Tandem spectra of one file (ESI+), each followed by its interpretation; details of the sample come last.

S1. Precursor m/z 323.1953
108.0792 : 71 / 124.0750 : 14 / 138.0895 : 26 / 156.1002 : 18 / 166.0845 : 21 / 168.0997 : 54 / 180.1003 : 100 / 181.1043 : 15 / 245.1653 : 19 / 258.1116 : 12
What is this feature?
Ion formula probably C17H27N2O4+. Estimated probability 0.64. Observed at 3.5 min.
Peak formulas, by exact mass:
  m/z 108.0792 C7H10N+
  m/z 124.0750 C7H10NO+
  m/z 138.0895 C8H12NO+
  m/z 156.1002 C8H14NO2+
  m/z 166.0845 C9H12NO2+
  m/z 168.0997 C9H14NO2+
  m/z 180.1003 C10H14NO2+

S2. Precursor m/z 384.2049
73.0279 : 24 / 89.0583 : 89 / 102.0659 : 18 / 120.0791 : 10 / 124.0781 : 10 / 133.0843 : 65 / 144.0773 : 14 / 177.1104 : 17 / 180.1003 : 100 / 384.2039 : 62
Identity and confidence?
Small ions: 89.0583 C4H9O2+, 73.0279 C3H5O2+. Possible markers: 89.0583 (polyethylene glycol unit). No formula scored well. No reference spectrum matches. Observed at 3.3 min.

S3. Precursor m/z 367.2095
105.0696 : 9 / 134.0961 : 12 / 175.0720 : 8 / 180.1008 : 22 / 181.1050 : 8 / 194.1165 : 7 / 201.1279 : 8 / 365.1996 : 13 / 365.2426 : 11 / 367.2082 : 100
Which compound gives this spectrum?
No formula scored well. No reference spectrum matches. Observed at 3.6 min.

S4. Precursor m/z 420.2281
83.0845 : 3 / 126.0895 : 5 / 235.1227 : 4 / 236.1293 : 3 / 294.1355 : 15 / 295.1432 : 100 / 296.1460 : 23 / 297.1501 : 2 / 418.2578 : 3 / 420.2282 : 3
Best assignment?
Ion formula probably C25H30N3O3+. Estimated probability 0.71. Observed at 3.6 min.
Peak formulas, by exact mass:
  m/z 126.0895 C7H12NO+
  m/z 235.1227 C16H15N2+
  m/z 420.2282 precursor

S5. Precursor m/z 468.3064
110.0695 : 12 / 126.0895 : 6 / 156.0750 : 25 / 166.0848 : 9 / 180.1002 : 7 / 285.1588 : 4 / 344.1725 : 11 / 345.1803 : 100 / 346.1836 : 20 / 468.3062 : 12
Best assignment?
Ion formula probably C24H42N3O6+. This scan alone may not settle the call. Some main peaks are unassigned, so the spectrum may be mixed. Observed at 3.5 min.

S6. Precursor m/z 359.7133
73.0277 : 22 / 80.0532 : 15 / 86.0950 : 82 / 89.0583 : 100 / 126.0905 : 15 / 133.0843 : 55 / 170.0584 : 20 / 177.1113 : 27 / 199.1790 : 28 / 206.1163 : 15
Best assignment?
Small ions: 89.0583 C4H9O2+, 86.0950 C5H12N+, 73.0277 C3H5O2+. Possible markers: 89.0583 (polyethylene glycol unit), 86.0950 (leucine or isoleucine immonium). No formula scored well. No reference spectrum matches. Observed at 3.2 min.

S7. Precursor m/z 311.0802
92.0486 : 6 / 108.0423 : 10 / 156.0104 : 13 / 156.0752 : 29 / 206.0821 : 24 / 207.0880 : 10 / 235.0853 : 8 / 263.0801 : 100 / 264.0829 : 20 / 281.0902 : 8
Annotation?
The ion is C12H15N4O4S+. Observed at 3.6 min.

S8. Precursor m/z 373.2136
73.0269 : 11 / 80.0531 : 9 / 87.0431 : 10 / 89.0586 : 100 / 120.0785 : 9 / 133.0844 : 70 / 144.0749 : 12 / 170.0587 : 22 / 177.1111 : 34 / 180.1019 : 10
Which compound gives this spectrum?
Probably not a sample metabolite as such: magnesium adduct ion, MgC17H35NO4S+. Estimated probability 0.54. Observed at 3.3 min.

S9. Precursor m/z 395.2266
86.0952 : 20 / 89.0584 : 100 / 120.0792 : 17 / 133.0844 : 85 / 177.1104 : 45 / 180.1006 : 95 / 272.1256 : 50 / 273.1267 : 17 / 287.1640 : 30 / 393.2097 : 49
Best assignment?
Small ions: 89.0584 C4H9O2+, 86.0952 C5H12N+. Possible markers: 89.0584 (polyethylene glycol unit), 86.0952 (leucine or isoleucine immonium). No formula scored well. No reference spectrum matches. Observed at 3.3 min.

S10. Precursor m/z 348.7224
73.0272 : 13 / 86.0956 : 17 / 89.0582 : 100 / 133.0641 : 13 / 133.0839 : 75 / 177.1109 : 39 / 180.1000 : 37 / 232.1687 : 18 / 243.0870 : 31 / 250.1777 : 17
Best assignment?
Small ions: 89.0582 C4H9O2+, 86.0956 C5H12N+, 73.0272 C3H5O2+. Possible markers: 89.0582 (polyethylene glycol unit), 86.0956 (leucine or isoleucine immonium). No formula scored well. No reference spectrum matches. Observed at 3.3 min.

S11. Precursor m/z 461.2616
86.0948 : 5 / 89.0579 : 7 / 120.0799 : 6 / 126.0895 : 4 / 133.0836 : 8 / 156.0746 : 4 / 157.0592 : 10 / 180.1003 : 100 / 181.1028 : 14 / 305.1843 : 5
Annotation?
Small ions: 120.0799 C8H10N+, 89.0579 C4H9O2+, 86.0948 C5H12N+. No formula scored well. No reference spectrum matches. Observed at 3.4 min.

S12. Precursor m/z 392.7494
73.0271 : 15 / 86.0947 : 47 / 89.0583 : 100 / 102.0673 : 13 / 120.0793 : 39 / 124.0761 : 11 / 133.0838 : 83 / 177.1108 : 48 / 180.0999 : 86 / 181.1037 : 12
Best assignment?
Small ions: 124.0761 C7H10NO+, 89.0583 C4H9O2+, 86.0947 C5H12N+, 73.0271 C3H5O2+. Possible markers: 89.0583 (polyethylene glycol unit), 86.0947 (leucine or isoleucine immonium). No formula scored well. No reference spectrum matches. Observed at 3.3 min.

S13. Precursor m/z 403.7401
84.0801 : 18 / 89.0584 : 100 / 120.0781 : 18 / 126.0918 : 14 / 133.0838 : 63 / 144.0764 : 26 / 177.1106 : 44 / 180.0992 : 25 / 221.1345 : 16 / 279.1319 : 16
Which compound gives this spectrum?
Small ions: 89.0584 C4H9O2+, 84.0801 C5H10N+. Possible markers: 89.0584 (polyethylene glycol unit), 84.0801 (lysine or pipecolate immonium). No formula scored well. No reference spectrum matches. Observed at 3.3 min.

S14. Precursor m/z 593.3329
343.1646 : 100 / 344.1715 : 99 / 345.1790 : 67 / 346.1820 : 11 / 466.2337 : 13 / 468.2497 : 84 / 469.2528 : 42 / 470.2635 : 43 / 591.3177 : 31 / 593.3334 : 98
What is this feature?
Ion C33H45N4O6+, likely [M+H]+ of C33H44N4O6; structure open. Class: Tetrapyrroles and derivatives. Estimated probability 0.87. Observed at 3.6 min.
Peak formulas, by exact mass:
  m/z 344.1715 C22H22N3O+
  m/z 468.2497 C31H34NO3+
  m/z 469.2528 C28H37O6+
  m/z 593.3334 precursor
Possible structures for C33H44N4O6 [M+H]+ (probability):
  CCC1=C(C)C(=O)NC1CC1=NC(=Cc2[nH]c(CC3NC(=O)C(CC)C3C)c(C)c2CCC(=O)O)C(CCC(=O)O)=C1C (in silico): 12%
  CCC=C(C)C(Cc1[nH]c(C=C2N=C(CC3NC(=O)C(C)=C3CC)C(C)=C2CCC(=O)O)c(CCC(=O)O)c1C)NC=O: 4%
  something else: 84%

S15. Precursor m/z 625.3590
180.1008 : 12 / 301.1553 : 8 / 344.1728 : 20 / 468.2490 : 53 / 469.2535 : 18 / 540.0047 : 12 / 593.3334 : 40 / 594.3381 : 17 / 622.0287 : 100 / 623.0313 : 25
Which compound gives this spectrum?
Ion C34H49N4O7+, likely [M+H]+ of C34H48N4O7; structure open. Class: Tetrapyrroles and derivatives. Estimated probability 0.93. Observed at 3.6 min.
Peak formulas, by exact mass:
  m/z 180.1008 C10H14NO2+
  m/z 301.1553 C22H21O+
  m/z 344.1728 C22H22N3O+
  m/z 593.3334 C33H45N4O6+ (CH4O lost)

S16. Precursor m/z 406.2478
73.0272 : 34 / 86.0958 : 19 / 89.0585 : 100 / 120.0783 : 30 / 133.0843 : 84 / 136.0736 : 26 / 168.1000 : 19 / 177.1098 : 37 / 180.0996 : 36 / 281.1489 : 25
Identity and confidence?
Small ions: 89.0585 C4H9O2+, 86.0958 C5H12N+, 73.0272 C3H5O2+. Possible markers: 89.0585 (polyethylene glycol unit), 86.0958 (leucine or isoleucine immonium). No formula scored well. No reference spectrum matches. Observed at 3.4 min.

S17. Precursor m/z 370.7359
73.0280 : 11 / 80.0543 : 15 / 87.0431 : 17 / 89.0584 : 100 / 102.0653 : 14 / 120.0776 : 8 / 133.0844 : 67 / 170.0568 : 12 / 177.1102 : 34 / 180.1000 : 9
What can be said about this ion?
Small ions: 89.0584 C4H9O2+, 87.0431 C4H7O2+, 73.0280 C3H5O2+. Possible markers: 89.0584 (polyethylene glycol unit). No formula scored well. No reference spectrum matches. Observed at 3.3 min.

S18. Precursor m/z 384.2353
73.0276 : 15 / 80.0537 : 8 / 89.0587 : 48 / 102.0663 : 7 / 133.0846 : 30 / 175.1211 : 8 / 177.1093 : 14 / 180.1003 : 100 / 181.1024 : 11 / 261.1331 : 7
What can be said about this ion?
Small ions: 89.0587 C4H9O2+, 73.0276 C3H5O2+. Possible markers: 89.0587 (polyethylene glycol unit). No formula scored well. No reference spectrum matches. Observed at 3.3 min.

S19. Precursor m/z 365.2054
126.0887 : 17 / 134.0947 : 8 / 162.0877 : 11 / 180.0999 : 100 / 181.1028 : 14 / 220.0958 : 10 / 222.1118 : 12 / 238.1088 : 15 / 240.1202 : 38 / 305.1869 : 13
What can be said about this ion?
No formula scored well. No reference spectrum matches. Observed at 3.7 min.

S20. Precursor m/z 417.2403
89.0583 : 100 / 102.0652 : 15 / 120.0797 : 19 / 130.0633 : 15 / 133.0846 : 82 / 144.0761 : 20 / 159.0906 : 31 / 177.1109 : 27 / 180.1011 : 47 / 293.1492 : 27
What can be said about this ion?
Small ions: 89.0583 C4H9O2+. Possible markers: 89.0583 (polyethylene glycol unit). No formula scored well. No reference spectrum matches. Observed at 3.4 min.

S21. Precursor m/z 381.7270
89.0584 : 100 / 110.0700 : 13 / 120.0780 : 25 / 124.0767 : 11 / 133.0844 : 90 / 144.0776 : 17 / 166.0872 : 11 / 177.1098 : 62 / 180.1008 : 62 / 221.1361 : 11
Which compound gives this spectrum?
Small ions: 89.0584 C4H9O2+. Possible markers: 89.0584 (polyethylene glycol unit). No formula scored well. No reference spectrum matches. Observed at 3.3 min.

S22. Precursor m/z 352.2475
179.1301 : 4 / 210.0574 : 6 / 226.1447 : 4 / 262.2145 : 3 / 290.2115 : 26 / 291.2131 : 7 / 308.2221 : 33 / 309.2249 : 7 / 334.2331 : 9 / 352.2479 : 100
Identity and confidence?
The ion is C20H34NO4+. This scan alone may not settle the call. Observed at 3.7 min.

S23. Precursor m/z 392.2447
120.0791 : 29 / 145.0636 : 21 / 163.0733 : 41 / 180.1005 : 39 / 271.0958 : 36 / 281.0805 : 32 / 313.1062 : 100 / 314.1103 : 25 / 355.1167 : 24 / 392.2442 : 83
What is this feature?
No formula scored well. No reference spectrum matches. Observed at 3.5 min.

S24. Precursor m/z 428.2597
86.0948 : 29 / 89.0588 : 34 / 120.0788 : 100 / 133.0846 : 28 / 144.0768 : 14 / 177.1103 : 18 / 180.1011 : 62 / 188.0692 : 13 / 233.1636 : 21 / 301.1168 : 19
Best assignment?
Small ions: 89.0588 C4H9O2+, 86.0948 C5H12N+. Possible markers: 89.0588 (polyethylene glycol unit), 86.0948 (leucine or isoleucine immonium). No formula scored well. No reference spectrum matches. Observed at 3.4 min.

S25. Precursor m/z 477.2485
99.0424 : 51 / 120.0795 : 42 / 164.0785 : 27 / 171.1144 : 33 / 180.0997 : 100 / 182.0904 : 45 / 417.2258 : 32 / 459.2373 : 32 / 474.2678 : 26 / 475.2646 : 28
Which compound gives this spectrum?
Mass differences fit H2O to 459.2373, C2H4O2 to 417.2258. Ranked ion formulas (unconfirmed): C27H33N4O4+ (91% of fragment height); C25H38N2O5P+ (86% of fragment height). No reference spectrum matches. Observed at 3.4 min.

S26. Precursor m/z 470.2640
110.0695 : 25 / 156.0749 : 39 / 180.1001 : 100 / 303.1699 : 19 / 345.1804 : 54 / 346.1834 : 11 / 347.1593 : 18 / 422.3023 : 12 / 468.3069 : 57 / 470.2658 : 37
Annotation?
Ion formula probably C26H36N3O5+. Estimated probability 0.51. Observed at 3.6 min.
Peak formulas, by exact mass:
  m/z 110.0695 C5H8N3+
  m/z 156.0749 C6H10N3O2+
  m/z 180.1001 C10H14NO2+

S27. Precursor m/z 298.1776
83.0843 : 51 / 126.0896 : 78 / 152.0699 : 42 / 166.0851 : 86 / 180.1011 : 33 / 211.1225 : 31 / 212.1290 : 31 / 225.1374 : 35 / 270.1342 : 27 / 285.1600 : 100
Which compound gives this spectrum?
Small ions: 83.0843 C6H11+. No formula scored well. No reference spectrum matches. Observed at 3.7 min.

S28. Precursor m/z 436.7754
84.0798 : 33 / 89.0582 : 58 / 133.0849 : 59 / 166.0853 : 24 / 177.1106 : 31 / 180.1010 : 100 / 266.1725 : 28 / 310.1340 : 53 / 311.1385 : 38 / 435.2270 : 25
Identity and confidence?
Small ions: 89.0582 C4H9O2+, 84.0798 C5H10N+. Possible markers: 89.0582 (polyethylene glycol unit), 84.0798 (lysine or pipecolate immonium). No formula scored well. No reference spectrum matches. Observed at 3.4 min.

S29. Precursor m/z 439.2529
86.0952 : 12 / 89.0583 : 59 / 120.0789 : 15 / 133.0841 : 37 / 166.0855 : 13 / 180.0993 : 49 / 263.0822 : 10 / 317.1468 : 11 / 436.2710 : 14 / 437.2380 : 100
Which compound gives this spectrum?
Small ions: 89.0583 C4H9O2+, 86.0952 C5H12N+. Possible markers: 89.0583 (polyethylene glycol unit). No formula scored well. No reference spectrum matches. Observed at 3.4 min.

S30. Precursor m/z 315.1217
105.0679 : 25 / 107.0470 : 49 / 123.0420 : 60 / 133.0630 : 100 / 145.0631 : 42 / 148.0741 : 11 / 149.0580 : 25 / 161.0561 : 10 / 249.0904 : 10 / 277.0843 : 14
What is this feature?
Ion C18H19O5+, likely [M+H]+ of C18H18O5; structure open. Estimated probability 0.89. Observed at 3.5 min.
Peak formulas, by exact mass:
  m/z 105.0679 C8H9+
  m/z 107.0470 C7H7O+
  m/z 123.0420 C7H7O2+
  m/z 133.0630 C9H9O+
  m/z 145.0631 C10H9O+
  m/z 149.0580 C9H9O2+
  m/z 249.0904 C17H13O2+ (CH6O3 lost)
Possible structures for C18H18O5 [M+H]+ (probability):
  5-Hydroxyenterolactone, O=C1OCC(Cc2cccc(O)c2)C1Cc1cc(O)cc(O)c1: 21%
  4'-Hydroxyenterolactone, O=C1OCC(Cc2ccc(O)c(O)c2)C1Cc1cccc(O)c1: 10%
  4-Hydroxyenterolactone, O=C1OCC(Cc2cccc(O)c2)C1Cc1ccc(O)c(O)c1: 8%
  2-Hydroxyenterolactone, O=C1OCC(Cc2cccc(O)c2)C1Cc1cccc(O)c1O: 4%
  6-Hydroxyenterolactone, O=C1OCC(Cc2cccc(O)c2)C1Cc1cc(O)ccc1O: 4%
  something else: 53%

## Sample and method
Organism: Homo sapiens
MS platform: maXis
Preparation in this study: Fecal reference materials analysed by LC-QTOF (maXis) in positive polarity; blanks and pooled QC mix injected between sample batches.
Method: positive polarity, maXis Q-TOF
Material: homogenized human fecal material
Title: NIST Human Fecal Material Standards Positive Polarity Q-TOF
